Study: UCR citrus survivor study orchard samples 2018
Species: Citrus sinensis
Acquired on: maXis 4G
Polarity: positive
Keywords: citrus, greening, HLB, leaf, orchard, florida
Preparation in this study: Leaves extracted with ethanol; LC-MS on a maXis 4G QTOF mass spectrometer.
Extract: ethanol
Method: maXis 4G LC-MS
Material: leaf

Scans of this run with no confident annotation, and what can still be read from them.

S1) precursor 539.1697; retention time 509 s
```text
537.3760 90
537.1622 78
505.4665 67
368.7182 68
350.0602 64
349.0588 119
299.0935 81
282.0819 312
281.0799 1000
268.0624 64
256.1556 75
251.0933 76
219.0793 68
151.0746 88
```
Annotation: The ion is C30H28NaO8+. This scan alone may not settle the call.
Fragment ions: 281.0799 C17H13O4+; 219.0793 C16H11O+; 151.0746 C9H11O2+

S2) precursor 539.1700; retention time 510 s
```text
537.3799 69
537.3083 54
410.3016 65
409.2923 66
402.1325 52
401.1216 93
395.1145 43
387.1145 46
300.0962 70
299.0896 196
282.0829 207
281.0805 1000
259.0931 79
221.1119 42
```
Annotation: The ion is C30H28NaO8+. This scan alone may not settle the call.
Fragment ions: 299.0896 C15H16NaO5+; 281.0805 C17H13O4+; 259.0931 C13H16NaO4+

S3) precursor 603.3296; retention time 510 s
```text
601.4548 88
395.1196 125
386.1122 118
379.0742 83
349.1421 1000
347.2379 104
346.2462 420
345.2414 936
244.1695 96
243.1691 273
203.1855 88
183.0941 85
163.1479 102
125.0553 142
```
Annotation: By mass alone: 163.1479 C12H19+. No formula scored well. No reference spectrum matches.

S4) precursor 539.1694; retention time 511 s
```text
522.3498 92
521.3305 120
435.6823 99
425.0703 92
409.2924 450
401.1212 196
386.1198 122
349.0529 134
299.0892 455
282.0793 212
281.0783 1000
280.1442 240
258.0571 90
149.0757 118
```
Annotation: The ion is C30H28NaO8+. This scan alone may not settle the call.
Fragment ions: 401.1212 C19H22NaO8+ (loss of C11H6); 299.0892 C15H16NaO5+; 281.0783 C15H14NaO4+; 280.1442 C17H21NaO2+•

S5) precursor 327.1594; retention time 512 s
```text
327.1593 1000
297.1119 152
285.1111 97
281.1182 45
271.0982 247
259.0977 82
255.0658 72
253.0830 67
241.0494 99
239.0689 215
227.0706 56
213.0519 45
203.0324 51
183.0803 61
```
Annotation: The ion is C20H23O4+. This scan alone may not settle the call.

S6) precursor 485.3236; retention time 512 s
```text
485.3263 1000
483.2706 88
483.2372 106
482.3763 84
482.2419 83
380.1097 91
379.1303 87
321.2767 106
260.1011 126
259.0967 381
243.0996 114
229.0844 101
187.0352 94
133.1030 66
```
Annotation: No formula scored well. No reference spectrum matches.

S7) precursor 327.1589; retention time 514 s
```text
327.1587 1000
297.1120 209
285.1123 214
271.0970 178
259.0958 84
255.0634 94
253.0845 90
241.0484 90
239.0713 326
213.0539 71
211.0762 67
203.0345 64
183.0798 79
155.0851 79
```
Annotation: Likely formula C20H22O4 ([M+H]+, ion C20H23O4+).
Fragment ions: 327.1587 C20H23O4+ precursor; 297.1120 C18H17O4+ (loss of C2H6); 285.1123 C17H17O4+ (loss of C3H6); 271.0970 C16H15O4+ (loss of C4H8); 259.0958 C15H15O4+ (loss of C5H8); 241.0484 C14H9O4+ (loss of C6H14); 213.0539 C13H9O3+ (loss of C7H14O); 203.0345 C11H7O4+ (loss of C9H16); 183.0798 C13H11O+ (loss of C7H12O3); 155.0851 C12H11+ (loss of C8H12O4)
Ranked candidates for C20H22O4 [M+H]+: 29% Dentatin, C=CC(C)(C)c1c2c(c(OC)c3ccc(=O)oc13)C=CC(C)(C)O2; 17% C=CC(C)(C)c1c(OC)c2c(c3ccc(=O)oc13)OC(C)(C)C=C2; 54% none of these

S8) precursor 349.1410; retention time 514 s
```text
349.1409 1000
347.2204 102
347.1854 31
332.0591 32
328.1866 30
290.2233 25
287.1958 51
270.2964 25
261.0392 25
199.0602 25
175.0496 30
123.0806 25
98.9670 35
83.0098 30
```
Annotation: Ion formula probably C20H22NaO4+. This scan alone may not settle the call.

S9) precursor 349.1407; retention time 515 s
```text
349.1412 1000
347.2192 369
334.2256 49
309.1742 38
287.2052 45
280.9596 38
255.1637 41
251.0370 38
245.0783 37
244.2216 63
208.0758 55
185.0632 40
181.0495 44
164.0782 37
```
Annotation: The ion is C20H22NaO4+. Another ion of the same compound would help confirm this.

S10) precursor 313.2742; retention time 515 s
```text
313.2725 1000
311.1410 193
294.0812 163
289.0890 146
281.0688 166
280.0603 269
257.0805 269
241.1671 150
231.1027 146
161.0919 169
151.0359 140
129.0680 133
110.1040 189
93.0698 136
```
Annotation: Ion formula probably C19H37O3+. This scan alone may not settle the call. Much of the strong signal is not assigned to this ion.

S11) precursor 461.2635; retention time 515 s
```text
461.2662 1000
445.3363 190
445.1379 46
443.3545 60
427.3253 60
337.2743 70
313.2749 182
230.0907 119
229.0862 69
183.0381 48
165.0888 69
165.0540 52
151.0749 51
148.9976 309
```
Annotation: No formula scored well. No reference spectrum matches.

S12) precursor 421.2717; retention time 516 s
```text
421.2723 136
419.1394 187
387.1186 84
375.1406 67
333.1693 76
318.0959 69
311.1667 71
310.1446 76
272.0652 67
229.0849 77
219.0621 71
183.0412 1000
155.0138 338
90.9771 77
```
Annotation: Ion formula probably C21H42O6P+. This scan alone may not settle the call.
Fragment ions: 421.2723 C21H42O6P+ precursor; 183.0412 C5H12O5P+
Ranked candidates for C21H41O6P [M+H]+: 15% CCCCCCCCCCCCCCCC(=O)OC=CCOP(=O)(O)OCC; 9% CCCCCCCC=CCCCCCCCCC1OCC(COP(=O)(O)O)O1; 8% CPA(18:0/0:0), CCCCCCCCCCCCCCCCCC(=O)OCC1COP(=O)(O)O1; 5% CCCCCCCCC=CCCCCCCCC1OCC(COP(=O)(O)O)O1; 63% none of these

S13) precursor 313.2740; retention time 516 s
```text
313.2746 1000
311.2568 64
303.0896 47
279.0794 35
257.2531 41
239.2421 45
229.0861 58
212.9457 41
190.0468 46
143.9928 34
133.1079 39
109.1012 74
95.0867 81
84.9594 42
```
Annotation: Ion formula probably C19H37O3+.

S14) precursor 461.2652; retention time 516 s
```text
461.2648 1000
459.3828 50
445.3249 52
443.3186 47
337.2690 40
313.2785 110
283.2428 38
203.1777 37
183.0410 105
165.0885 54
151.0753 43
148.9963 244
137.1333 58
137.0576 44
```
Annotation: Ion formula probably C21H43NaO7P+. This scan alone may not settle the call.

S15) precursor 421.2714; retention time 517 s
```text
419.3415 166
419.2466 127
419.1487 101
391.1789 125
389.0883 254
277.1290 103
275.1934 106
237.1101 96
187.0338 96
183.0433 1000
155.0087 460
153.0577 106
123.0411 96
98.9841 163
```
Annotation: Ion formula probably C21H42O6P+. This scan alone may not settle the call.

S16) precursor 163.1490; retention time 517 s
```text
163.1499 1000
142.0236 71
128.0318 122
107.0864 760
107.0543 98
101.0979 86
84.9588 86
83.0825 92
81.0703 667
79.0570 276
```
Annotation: Mass differences fit C4H8 to 107.0864. By mass alone: 81.0703 C6H9+. No formula scored well. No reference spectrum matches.

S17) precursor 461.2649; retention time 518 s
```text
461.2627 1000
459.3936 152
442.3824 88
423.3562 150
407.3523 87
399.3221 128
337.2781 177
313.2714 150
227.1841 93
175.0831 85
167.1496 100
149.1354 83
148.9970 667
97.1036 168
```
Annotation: Ion formula probably C21H43NaO7P+. This scan alone may not settle the call.

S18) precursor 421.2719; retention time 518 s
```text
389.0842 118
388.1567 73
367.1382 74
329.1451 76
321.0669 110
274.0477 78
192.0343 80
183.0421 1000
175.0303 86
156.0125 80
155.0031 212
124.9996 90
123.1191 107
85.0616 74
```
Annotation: Ion formula probably C21H42O6P+. This scan alone may not settle the call.
Fragment ions: 183.0421 C5H12O5P+; 124.9996 C2H6O4P+
Ranked candidates for C21H41O6P [M+H]+: 15% CCCCCCCCCCCCCCCC(=O)OC=CCOP(=O)(O)OCC; 9% CCCCCCCC=CCCCCCCCCC1OCC(COP(=O)(O)O)O1; 8% CPA(18:0/0:0), CCCCCCCCCCCCCCCCCC(=O)OCC1COP(=O)(O)O1; 5% CCCCCCCCC=CCCCCCCCC1OCC(COP(=O)(O)O)O1; 63% none of these

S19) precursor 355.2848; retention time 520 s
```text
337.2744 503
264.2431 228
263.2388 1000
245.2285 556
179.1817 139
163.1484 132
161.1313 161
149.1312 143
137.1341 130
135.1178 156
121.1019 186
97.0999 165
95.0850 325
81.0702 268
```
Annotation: The ion is C21H39O4+. This scan alone may not settle the call.

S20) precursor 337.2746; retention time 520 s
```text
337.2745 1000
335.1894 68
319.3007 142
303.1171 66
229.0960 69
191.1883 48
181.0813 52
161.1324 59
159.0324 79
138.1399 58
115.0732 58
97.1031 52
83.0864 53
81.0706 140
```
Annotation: The ion is C21H37O3+. This scan alone may not settle the call.

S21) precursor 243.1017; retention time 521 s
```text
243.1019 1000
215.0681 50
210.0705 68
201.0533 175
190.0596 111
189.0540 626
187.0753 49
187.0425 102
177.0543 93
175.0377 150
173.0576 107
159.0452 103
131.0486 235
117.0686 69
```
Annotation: The ion is C15H15O3+. This scan alone may not settle the call.
Fragment ions: 243.1019 C15H15O3+ precursor; 189.0540 C11H9O3+ (loss of C4H6); 187.0753 C12H11O2+ (loss of C3H4O); 177.0543 C10H9O3+ (loss of C5H6); 131.0486 C9H7O+ (loss of C6H8O2)
Ranked candidates for C15H16O4 [M+H-H2O]+: 18% Auraptenol, C=C(C)C(O)Cc1c(OC)ccc2ccc(=O)oc12; 8% Micromarin F, COc1ccc2ccc(=O)oc2c1CC=C(C)CO; 3% Isomeranzin, COc1ccc2ccc(=O)oc2c1CC(=O)C(C)C; 71% none of these

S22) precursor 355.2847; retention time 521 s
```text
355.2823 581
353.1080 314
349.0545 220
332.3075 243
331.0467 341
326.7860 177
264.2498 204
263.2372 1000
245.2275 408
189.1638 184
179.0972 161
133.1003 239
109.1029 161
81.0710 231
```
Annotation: Probably MG 18:2, C21H38O4, as [M+H]+. Much of the strong signal is not assigned to this ion.

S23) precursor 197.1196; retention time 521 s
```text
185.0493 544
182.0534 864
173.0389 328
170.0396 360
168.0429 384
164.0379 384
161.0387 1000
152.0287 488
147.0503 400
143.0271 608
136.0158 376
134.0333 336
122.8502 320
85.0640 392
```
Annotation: No formula scored well. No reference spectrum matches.

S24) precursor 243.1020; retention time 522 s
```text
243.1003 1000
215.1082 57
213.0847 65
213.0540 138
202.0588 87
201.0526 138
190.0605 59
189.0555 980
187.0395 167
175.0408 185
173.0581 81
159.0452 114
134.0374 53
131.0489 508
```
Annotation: The ion is C15H15O3+. This scan alone may not settle the call.

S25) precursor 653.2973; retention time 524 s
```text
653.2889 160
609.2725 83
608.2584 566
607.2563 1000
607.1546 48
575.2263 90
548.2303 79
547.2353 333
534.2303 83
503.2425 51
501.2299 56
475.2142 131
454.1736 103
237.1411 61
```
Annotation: Likely formula C37H40N4O7 ([M+H]+, ion C37H41N4O7+).

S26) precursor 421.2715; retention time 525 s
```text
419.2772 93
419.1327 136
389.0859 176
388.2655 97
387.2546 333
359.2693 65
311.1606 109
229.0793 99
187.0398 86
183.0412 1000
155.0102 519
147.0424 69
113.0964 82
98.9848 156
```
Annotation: Ion formula probably C21H42O6P+.
Fragment ions: 359.2693 C20H40O3P+ (loss of CH2O3); 311.1606 C13H28O6P+ (loss of C8H14); 183.0412 C5H12O5P+; 155.0102 C3H8O5P+; 113.0964 C7H13O+; 98.9848 H4O4P+

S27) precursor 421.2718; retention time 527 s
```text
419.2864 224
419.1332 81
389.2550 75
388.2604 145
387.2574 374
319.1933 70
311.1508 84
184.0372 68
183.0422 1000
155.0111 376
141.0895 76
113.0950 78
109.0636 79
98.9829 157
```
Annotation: Ion formula probably C21H42O6P+. This scan alone may not settle the call.
Fragment ions: 183.0422 C5H12O5P+; 155.0111 C3H8O5P+; 113.0950 C7H13O+
Ranked candidates for C21H41O6P [M+H]+: 15% CCCCCCCCCCCCCCCC(=O)OC=CCOP(=O)(O)OCC; 9% CCCCCCCC=CCCCCCCCCC1OCC(COP(=O)(O)O)O1; 8% CPA(18:0/0:0), CCCCCCCCCCCCCCCCCC(=O)OCC1COP(=O)(O)O1; 5% CCCCCCCCC=CCCCCCCCC1OCC(COP(=O)(O)O)O1; 63% none of these

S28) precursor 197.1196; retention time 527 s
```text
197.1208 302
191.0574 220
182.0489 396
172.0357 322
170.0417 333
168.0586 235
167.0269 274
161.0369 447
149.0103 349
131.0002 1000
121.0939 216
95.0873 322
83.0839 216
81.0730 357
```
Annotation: No formula scored well. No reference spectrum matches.

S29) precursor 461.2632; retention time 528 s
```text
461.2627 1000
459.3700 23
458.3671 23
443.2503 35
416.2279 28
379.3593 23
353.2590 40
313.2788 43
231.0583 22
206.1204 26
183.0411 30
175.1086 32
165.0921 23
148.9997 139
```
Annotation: Ion formula probably C21H43NaO7P+. This scan alone may not settle the call.
